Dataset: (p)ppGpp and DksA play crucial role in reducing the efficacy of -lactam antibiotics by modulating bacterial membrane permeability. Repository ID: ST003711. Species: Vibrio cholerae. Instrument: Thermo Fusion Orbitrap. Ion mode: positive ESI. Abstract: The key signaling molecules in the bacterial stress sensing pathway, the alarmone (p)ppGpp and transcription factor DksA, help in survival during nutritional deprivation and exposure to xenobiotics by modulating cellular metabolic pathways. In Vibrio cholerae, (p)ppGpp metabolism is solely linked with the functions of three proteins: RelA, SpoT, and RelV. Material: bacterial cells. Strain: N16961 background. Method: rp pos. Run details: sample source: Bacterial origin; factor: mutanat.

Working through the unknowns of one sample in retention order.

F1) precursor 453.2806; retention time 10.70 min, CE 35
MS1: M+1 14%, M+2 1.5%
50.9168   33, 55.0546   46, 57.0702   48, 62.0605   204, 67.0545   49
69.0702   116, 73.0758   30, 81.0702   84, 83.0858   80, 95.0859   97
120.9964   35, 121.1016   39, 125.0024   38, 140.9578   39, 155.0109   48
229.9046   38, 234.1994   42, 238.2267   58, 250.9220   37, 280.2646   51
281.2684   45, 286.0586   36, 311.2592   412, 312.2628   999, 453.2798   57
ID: Ion formula C21H43NO7P+; adduct and structure open. What was isolated is the M+1 isotope of that ion.

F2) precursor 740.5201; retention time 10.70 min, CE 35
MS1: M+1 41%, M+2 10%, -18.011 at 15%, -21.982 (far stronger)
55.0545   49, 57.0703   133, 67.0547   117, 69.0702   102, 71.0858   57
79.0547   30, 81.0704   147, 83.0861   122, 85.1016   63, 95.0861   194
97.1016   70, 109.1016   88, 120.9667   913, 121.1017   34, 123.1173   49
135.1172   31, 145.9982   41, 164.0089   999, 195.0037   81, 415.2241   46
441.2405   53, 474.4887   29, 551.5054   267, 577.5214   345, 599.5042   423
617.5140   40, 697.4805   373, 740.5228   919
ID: Ion C39H76NNaO8P+, likely [M+Na]+ of C39H76NO8P; structure open. Confidence 0.87.
Peak formulas, by exact mass: m/z 740.5228 C39H76NNaO8P+ (precursor); m/z 697.4805 C37H71NaO8P+ (loss of C2H5N); m/z 617.5140 C37H70NaO5+ (loss of C2H6NO3P); m/z 599.5042 C37H68NaO4+ (loss of C2H8NO4P); m/z 577.5214 C37H69O4+ (loss of C2H7NNaO4P); m/z 441.2405 C21H39NaO6P+; m/z 415.2241 C19H37NaO6P+; m/z 195.0037 C3H9NaO6P+; m/z 164.0089 C2H8NNaO4P+; m/z 145.9982 C2H6NNaO3P+; m/z 123.1173 C9H15+; m/z 109.1016 C8H13+; m/z 97.1016 C7H13+; m/z 95.0861 C7H11+; m/z 85.1016 C6H13+; m/z 83.0861 C6H11+; m/z 81.0704 C6H9+; m/z 71.0858 C5H11+; m/z 69.0702 C5H9+; m/z 67.0547 C5H7+; m/z 57.0703 C4H9+; m/z 55.0545 C4H7+

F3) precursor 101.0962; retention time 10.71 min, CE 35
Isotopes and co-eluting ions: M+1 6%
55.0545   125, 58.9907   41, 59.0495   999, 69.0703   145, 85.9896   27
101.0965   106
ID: Ion C6H13O+, likely [M+H]+ of C6H12O; structure open. Confidence 0.86.
Candidates for C6H12O [M+H]+, with the chance of each: 30% Methyl isobutyl ketone, CC(=O)CC(C)C; 21% 1-methoxypent-1-ene, CCCC=COC; 7% 1-methoxy-3-methylbut-1-ene, COC=CC(C)C; 42% none of these
Peak formulas, by exact mass: m/z 101.0965 C6H13O+ (precursor); m/z 69.0703 C5H9+ (loss of CH4O); m/z 59.0495 C3H7O+ (loss of C3H6); m/z 55.0545 C4H7+ (loss of C2H6O)

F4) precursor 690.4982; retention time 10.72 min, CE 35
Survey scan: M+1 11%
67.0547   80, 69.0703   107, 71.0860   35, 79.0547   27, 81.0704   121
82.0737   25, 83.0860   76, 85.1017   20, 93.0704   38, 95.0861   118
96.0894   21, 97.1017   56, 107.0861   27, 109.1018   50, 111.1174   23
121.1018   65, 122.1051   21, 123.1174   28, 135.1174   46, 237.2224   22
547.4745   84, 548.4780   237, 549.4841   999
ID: Low-mass fragments fit 121.1018 C9H13+, 97.1017 C7H13+, 95.0861 C7H11+, 83.0860 C6H11+, 81.0704 C6H9+, 69.0703 C5H9+, 67.0547 C5H7+.

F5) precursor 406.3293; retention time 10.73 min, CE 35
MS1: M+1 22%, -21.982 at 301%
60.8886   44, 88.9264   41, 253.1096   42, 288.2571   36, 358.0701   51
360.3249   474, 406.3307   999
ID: Tentative composition C23H45NNaO3+. Confidence 0.66.
Peak formulas, by exact mass: m/z 406.3307 C23H45NNaO3+ (precursor); m/z 360.3249 C22H43NNaO+ (loss of CH2O2)

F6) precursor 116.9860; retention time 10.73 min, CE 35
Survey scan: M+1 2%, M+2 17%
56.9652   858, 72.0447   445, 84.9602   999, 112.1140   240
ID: Likely inorganic or metal-containing ion. This scan alone may not settle the call. Confidence 0.78.

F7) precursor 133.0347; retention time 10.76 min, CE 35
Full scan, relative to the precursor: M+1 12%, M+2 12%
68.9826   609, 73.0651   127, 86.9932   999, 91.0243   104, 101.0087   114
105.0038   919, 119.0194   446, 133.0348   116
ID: Reads as magnesium adduct ion (MgC3H9O4+). Confidence 0.97.

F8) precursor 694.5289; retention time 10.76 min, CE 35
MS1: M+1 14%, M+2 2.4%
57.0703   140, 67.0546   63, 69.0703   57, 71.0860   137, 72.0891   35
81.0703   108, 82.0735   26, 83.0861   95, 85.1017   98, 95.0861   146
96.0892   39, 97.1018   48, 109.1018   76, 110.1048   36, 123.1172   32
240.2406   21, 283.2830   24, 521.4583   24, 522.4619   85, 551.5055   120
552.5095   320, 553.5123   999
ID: Losses from the precursor: C2H8NO4P to 553.5123. Low-mass fragments fit 109.1018 C8H13+, 95.0861 C7H11+, 85.1017 C6H13+, 83.0861 C6H11+, 81.0703 C6H9+, 71.0860 C5H11+, 69.0703 C5H9+, 67.0546 C5H7+, 57.0703 C4H9+.

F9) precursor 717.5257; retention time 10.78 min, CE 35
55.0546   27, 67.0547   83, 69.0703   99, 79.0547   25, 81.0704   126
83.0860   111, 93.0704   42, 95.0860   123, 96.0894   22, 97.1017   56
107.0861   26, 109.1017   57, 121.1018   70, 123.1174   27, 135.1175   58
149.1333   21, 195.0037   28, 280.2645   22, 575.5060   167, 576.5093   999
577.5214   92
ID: Ion formula C39H75NO8P+; adduct and structure open. What was isolated is the M+1 isotope of that ion.

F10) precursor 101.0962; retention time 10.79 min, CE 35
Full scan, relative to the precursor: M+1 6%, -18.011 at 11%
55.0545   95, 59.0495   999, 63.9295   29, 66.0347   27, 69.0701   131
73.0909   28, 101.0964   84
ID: Ion C6H13O+, likely [M+H]+ of C6H12O; structure open. Likely class: Organooxygen compounds. Confidence 0.86.
Candidates for C6H12O [M+H]+, with the chance of each: 30% Methyl isobutyl ketone, CC(=O)CC(C)C; 21% 1-methoxypent-1-ene, CCCC=COC; 7% 1-methoxy-3-methylbut-1-ene, COC=CC(C)C; 42% none of these
Peak formulas, by exact mass: m/z 101.0964 C6H13O+ (precursor); m/z 69.0701 C5H9+ (loss of CH4O); m/z 59.0495 C3H7O+ (loss of C3H6); m/z 55.0545 C4H7+ (loss of C2H6O)

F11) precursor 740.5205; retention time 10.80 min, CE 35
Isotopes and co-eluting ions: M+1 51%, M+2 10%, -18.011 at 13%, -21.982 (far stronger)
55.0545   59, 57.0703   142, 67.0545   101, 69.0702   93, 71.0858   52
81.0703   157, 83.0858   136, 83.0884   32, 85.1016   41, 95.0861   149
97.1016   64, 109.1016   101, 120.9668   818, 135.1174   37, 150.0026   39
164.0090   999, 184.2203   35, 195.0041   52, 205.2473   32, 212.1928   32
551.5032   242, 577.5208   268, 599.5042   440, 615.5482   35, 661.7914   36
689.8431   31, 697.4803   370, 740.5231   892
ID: Ion C39H76NNaO8P+, likely [M+Na]+ of C39H76NO8P; structure open. Likely class: Glycerophospholipids. Confidence 0.87.
Peak formulas, by exact mass: m/z 740.5231 C39H76NNaO8P+ (precursor); m/z 697.4803 C37H71NaO8P+ (loss of C2H5N); m/z 599.5042 C37H68NaO4+ (loss of C2H8NO4P); m/z 551.5032 C33H68NaO4+ (loss of C6H8NO4P); m/z 195.0041 C3H9NaO6P+; m/z 164.0090 C2H8NNaO4P+; m/z 109.1016 C8H13+; m/z 97.1016 C7H13+; m/z 95.0861 C7H11+; m/z 85.1016 C6H13+; m/z 83.0858 C6H11+; m/z 81.0703 C6H9+; m/z 71.0858 C5H11+; m/z 69.0702 C5H9+; m/z 67.0545 C5H7+; m/z 57.0703 C4H9+; m/z 55.0545 C4H7+

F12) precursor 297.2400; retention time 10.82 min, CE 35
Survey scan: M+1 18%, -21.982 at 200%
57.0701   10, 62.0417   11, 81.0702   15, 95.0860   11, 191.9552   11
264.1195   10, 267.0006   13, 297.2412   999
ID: Ion formula C16H34NaO3+; adduct and structure open. Another ion of the same compound would help confirm this.

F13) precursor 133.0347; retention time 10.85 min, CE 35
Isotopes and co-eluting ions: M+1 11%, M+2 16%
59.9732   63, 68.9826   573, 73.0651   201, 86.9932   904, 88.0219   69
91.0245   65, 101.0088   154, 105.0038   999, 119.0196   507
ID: Reads as magnesium adduct ion (MgC3H9O4+). Confidence 0.97.

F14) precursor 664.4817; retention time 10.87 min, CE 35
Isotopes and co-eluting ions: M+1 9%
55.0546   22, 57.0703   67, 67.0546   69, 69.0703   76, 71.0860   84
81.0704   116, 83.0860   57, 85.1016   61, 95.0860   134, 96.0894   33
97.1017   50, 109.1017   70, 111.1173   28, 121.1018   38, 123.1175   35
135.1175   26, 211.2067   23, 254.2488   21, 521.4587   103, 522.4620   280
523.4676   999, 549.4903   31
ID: Low-mass fragments fit 109.1017 C8H13+, 97.1017 C7H13+, 95.0860 C7H11+, 85.1016 C6H13+, 83.0860 C6H11+, 81.0704 C6H9+, 71.0860 C5H11+, 69.0703 C5H9+, 67.0546 C5H7+, 57.0703 C4H9+.

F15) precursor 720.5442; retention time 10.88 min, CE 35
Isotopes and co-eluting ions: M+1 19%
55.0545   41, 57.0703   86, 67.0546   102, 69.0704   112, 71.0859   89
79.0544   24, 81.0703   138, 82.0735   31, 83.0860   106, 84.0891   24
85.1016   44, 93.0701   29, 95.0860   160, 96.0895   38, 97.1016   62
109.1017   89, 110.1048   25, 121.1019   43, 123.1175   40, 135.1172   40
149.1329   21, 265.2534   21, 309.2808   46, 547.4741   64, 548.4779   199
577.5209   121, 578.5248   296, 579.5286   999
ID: Losses from the precursor: C2H8NO4P to 579.5286. Low-mass fragments fit 109.1017 C8H13+, 97.1016 C7H13+, 95.0860 C7H11+, 83.0860 C6H11+, 81.0703 C6H9+, 71.0859 C5H11+, 69.0704 C5H9+, 67.0546 C5H7+, 57.0703 C4H9+.

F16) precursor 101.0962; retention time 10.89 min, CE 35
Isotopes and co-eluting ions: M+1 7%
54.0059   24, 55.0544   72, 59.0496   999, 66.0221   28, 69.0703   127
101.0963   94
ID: Ion C6H13O+, likely [M+H]+ of C6H12O; structure open. Likely class: Organooxygen compounds. Confidence 0.86.
Candidates for C6H12O [M+H]+, with the chance of each: 30% Methyl isobutyl ketone, CC(=O)CC(C)C; 21% 1-methoxypent-1-ene, CCCC=COC; 7% 1-methoxy-3-methylbut-1-ene, COC=CC(C)C; 42% none of these
Peak formulas, by exact mass: m/z 101.0963 C6H13O+ (precursor); m/z 69.0703 C5H9+ (loss of CH4O); m/z 59.0496 C3H7O+ (loss of C3H6); m/z 55.0544 C4H7+ (loss of C2H6O)

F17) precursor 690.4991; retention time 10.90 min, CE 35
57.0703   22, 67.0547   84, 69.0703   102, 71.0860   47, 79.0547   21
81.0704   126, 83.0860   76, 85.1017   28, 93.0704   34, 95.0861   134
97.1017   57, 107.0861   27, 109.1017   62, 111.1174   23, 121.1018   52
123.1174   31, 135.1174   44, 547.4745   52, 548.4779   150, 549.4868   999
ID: Low-mass fragments fit 121.1018 C9H13+, 109.1017 C8H13+, 97.1017 C7H13+, 95.0861 C7H11+, 83.0860 C6H11+, 81.0704 C6H9+, 69.0703 C5H9+, 67.0547 C5H7+.

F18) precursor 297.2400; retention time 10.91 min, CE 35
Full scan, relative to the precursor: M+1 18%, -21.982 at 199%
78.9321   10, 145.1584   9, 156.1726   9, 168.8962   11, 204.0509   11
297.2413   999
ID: Ion formula C16H34NaO3+; adduct and structure open. Another ion of the same compound would help confirm this.

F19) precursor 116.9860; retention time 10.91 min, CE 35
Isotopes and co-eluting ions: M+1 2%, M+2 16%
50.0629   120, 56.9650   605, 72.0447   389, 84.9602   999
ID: Likely inorganic or metal-containing ion. This scan alone may not settle the call. Confidence 0.78.
